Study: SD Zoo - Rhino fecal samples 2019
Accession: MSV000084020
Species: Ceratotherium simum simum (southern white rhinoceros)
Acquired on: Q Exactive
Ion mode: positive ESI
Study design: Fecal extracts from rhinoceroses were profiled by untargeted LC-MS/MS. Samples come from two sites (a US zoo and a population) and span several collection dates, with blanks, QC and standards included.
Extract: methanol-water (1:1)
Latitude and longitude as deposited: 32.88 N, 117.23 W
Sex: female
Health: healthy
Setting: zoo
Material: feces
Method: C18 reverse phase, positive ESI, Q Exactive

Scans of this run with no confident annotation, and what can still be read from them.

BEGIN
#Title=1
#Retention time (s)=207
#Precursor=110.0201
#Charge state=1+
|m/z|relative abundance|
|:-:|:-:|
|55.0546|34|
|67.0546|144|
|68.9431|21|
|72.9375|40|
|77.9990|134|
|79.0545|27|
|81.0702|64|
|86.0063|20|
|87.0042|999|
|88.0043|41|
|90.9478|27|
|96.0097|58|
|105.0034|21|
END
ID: No annotation.

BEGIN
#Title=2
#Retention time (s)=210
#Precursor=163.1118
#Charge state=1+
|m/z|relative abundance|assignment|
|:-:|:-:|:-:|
|67.0546|115|C5H7+ loss of C6H8O|
|72.9373|72||
|79.0545|169|C6H7+ loss of C5H8O|
|81.0700|132|C6H9+ loss of C5H6O|
|91.0542|117|C7H7+ loss of C4H8O|
|93.0699|262|C7H9+ loss of C4H6O|
|107.0491|82|C7H7O+ loss of C4H8|
|107.0856|154|C8H11+ loss of C3H4O|
|113.9638|263||
|117.0701|75|C9H9+ loss of C2H6O|
|119.0856|136|C9H11+ loss of C2H4O|
|121.0646|73|C8H9O+ loss of C3H6|
|121.1013|157|C9H13+ loss of C2H2O|
|131.9742|112||
|135.1167|147|C10H15+ loss of CO|
|139.9821|137||
|145.1015|188|C11H13+ loss of H2O|
|163.1118|999|precursor|
END
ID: The ion is C11H15O+.

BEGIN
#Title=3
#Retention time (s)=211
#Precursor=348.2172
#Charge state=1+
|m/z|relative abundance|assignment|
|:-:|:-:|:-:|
|55.0548|63|C4H7+|
|59.0496|13|C3H7O+|
|83.0493|30|C5H7O+|
|101.0598|125|C5H9O2+|
|118.0656|14|C8H8N+|
|202.1592|24|C14H20N+ loss of C6H10O4|
|211.7703|11||
|230.1542|313|C15H20NO+ loss of C5H10O3|
|231.1573|28||
|248.1646|97|C15H22NO2+ loss of C5H8O2|
|267.1017|26||
|295.0957|70||
|348.2172|999|precursor|
END
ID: Best ion formula, uncertain: C20H30NO4+.
Possible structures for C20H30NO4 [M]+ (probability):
O=C(O)CCCCCCCC=Cc1cccc[n+]1CCCCC(=O)O (in silico) (13%)
O=C(O)CCCCCCCC=Cc1ccc[n+](CCCCC(=O)O)c1 (in silico) (4%)
none of these (83%)

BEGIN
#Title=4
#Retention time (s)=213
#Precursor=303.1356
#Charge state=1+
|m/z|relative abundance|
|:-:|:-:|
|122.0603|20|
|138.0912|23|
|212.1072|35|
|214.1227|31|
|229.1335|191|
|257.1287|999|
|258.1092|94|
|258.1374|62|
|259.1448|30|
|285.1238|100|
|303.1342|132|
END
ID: Best ion formula, uncertain: C19H20NaO2+. Another ion of the same compound would help confirm this.

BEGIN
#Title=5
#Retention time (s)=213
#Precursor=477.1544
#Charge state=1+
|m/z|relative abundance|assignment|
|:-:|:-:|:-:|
|85.0059|29||
|164.2131|29||
|176.0662|32||
|251.0708|44|C16H11O3+|
|325.1198|49||
|353.1176|55|C24H17O3+ loss of C3H8O5|
|371.1279|37||
|381.1104|83||
|395.1286|92|C26H19O4+ loss of CH6O4|
|405.1125|45|C27H17O4+ loss of H8O4|
|413.1355|56||
|423.1229|999|C27H19O5+ loss of 3 H2O|
|424.1290|194||
|441.1349|230|C27H21O6+ loss of 2 H2O|
|459.1434|128|C27H23O7+ loss of H2O|
|462.2665|38||
END
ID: C27H25O8+; most likely C27H24O8 as [M+H]+. No structure assigned.

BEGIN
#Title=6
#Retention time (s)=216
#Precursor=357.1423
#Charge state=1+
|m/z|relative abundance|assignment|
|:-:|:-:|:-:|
|56.0049|21||
|73.0024|21||
|281.1261|329|C15H18N2NaO2+ loss of C2H4O3|
|325.1160|999|C16H18N2NaO4+ loss of CH4O|
|326.1194|77||
|357.1418|228|precursor|
END
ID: C17H22N2NaO5+; most likely C17H22N2O5 as [M+Na]+. No structure assigned.

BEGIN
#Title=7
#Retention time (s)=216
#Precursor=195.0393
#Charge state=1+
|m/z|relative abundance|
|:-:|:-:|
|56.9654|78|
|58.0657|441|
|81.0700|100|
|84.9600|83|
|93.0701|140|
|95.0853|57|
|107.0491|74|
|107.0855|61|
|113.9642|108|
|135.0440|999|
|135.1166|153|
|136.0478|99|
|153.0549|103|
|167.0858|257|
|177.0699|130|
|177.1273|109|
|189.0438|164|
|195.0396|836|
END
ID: No confident match or formula.

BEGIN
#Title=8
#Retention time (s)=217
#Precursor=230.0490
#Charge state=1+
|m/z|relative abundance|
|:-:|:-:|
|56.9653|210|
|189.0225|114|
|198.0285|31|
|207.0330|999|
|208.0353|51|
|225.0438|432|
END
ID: Likely siloxane background ion.

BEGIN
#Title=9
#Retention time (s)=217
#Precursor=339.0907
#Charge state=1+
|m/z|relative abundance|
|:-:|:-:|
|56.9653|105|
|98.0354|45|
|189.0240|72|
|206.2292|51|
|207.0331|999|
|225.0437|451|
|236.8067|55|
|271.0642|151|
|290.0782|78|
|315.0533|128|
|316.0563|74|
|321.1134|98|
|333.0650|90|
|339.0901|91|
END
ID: Likely siloxane background ion.

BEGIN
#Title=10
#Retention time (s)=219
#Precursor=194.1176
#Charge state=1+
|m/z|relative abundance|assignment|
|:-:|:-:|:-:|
|56.9652|44||
|58.0657|232|C3H8N+ loss of C8H8O2|
|84.9598|90||
|93.0699|33|C7H9+ loss of C4H7NO2|
|107.0489|45|C7H7O+ loss of C4H9NO|
|133.1013|30|C10H13+ loss of CH3NO2|
|135.0441|706|C8H7O2+ loss of C3H9N|
|141.0709|21||
|153.0547|33||
|167.0850|28||
|189.0438|49||
|194.1176|999|precursor|
END
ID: Tentatively (4-carboxyphenyl)methyl-trimethylazanium, C[N+](C)(C)Cc1ccc(C(=O)O)cc1 (C11H16NO2, [M]+).
Possible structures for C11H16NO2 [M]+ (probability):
(4-carboxyphenyl)methyl-trimethylazanium, C[N+](C)(C)Cc1ccc(C(=O)O)cc1 (56%)
(3-carboxyphenyl)methyl-trimethylazanium, C[N+](C)(C)Cc1cccc(C(=O)O)c1 (6%)
none of these (38%)

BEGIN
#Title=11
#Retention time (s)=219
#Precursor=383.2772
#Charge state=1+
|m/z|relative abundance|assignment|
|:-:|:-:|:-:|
|66.9265|12||
|142.1025|14||
|365.1947|24||
|365.2668|79|C20H38NaO4+ loss of H2O|
|383.2774|999|precursor|
END
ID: Best ion formula, uncertain: C20H40NaO5+.

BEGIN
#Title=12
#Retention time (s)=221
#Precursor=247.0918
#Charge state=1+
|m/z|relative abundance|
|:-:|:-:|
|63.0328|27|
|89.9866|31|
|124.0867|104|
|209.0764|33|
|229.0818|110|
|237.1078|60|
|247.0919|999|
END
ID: Likely siloxane background ion. A better scan would help confirm this.

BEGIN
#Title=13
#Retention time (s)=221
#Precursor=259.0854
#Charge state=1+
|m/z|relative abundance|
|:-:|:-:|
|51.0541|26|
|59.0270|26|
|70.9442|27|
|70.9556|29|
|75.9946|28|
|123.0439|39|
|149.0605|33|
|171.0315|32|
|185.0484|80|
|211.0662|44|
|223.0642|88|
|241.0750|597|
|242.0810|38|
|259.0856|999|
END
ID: Likely metal adduct ion.

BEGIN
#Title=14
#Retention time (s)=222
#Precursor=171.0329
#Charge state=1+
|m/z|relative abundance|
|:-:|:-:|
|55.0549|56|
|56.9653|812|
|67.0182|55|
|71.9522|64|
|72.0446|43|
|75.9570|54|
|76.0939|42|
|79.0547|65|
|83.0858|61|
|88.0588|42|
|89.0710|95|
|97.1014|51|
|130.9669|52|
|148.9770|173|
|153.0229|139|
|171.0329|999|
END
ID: Mass differences fit H2O to 153.0229. Low-mass fragments fit 79.0547 C6H7+, 67.0182 C4H3O+.

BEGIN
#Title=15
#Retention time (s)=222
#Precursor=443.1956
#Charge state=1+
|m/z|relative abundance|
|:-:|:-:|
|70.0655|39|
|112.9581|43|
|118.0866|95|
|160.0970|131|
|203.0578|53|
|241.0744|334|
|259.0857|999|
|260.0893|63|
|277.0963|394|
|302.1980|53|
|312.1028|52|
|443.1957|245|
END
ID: Low-mass fragments fit 160.0970 C7H14NO3+, 118.0866 C5H12NO2+.

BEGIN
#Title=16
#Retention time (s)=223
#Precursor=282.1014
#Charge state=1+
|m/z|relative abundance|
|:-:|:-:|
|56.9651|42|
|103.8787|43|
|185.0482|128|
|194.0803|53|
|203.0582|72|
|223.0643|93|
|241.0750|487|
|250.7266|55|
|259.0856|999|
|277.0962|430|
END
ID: Likely metal adduct ion.

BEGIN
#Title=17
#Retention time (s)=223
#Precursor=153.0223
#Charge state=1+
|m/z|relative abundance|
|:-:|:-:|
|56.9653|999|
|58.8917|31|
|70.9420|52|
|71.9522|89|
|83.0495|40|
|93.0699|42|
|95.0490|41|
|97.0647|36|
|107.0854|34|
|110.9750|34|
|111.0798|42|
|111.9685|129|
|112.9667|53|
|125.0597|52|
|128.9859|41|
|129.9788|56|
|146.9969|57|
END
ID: Likely inorganic or metal-containing ion.

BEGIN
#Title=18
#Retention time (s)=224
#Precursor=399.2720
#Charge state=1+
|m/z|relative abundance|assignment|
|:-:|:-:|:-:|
|181.1194|58|C9H18NaO2+|
|241.1411|158|C11H22NaO4+ loss of C9H18O2|
|355.8974|43||
|381.2593|43||
|399.2715|999|precursor|
END
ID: C20H40NaO6+; most likely C20H40O6 as [M+Na]+. No structure assigned. A better scan would help confirm this.

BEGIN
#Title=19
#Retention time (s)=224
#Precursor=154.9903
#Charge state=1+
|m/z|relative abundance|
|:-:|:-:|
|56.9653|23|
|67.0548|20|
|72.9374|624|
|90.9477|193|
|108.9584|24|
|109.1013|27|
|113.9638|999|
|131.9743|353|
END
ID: Likely inorganic or metal-containing ion.

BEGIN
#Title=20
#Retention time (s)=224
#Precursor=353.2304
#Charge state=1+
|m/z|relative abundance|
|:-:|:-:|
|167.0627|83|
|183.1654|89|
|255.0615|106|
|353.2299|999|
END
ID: Best ion formula, uncertain: C18H34NaO5+. A better scan would help confirm this.

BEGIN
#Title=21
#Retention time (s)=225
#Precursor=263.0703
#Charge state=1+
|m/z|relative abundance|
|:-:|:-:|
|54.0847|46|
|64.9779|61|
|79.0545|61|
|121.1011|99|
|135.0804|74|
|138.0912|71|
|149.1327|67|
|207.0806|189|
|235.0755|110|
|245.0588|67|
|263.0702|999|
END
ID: Best ion formula, uncertain: C17H11O3+.

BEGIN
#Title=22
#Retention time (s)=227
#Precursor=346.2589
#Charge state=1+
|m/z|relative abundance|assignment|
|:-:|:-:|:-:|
|52.9628|47||
|60.0449|999|C2H6NO+|
|107.8571|52||
|116.0713|55|C5H10NO2+|
|155.1068|66|C9H15O2+ loss of C9H21NO3|
|160.1328|67|C8H18NO2+ loss of C10H18O3|
|173.1174|84|C9H17O3+ loss of C9H19NO2|
|184.8487|55||
|346.2598|130|precursor|
END
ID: Best ion formula, uncertain: C18H36NO5+. A better scan would help confirm this.

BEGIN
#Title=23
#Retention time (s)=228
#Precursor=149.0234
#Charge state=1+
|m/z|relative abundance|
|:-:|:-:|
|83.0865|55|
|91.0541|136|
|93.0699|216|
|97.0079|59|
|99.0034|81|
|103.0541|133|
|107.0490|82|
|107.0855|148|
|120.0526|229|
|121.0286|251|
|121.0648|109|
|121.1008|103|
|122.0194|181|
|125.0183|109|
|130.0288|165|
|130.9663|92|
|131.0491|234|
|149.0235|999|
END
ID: Best ion formula, uncertain: C8H5O3+. Possibly formed in the source.

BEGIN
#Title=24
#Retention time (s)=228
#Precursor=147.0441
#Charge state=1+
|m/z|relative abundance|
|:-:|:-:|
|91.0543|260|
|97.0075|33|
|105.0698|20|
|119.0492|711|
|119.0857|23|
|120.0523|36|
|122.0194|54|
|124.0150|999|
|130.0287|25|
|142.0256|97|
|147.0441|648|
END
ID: The ion is C9H7O2+.

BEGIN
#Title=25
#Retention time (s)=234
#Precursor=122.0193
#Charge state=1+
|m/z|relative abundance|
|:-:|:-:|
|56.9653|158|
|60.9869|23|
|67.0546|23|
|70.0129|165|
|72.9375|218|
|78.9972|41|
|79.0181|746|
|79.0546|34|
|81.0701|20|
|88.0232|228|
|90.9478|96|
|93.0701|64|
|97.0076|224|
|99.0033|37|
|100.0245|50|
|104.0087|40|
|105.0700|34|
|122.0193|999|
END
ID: Unassigned.
